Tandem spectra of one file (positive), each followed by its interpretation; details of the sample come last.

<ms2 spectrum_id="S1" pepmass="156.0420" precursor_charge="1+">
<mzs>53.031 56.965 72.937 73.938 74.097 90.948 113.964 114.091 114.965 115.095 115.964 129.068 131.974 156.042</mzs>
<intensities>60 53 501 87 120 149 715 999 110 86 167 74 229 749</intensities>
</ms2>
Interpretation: No formula scored well. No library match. tR 1.0 min.

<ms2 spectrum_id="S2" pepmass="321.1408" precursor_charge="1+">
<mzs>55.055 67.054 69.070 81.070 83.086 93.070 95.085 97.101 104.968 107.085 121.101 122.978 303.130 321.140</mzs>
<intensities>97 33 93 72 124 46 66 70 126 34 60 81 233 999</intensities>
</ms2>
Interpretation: Precursor loses H2O to 303.130. No formula scored well. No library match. tR 2.1 min.

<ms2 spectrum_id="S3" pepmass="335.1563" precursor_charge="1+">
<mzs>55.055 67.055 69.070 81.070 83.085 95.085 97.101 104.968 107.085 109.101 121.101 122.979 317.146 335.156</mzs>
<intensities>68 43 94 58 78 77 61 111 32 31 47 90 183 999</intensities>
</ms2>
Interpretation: Precursor loses H2O to 317.146. No formula scored well. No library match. tR 2.2 min.

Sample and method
Instrument: Q Exactive
Run type: blank
Method: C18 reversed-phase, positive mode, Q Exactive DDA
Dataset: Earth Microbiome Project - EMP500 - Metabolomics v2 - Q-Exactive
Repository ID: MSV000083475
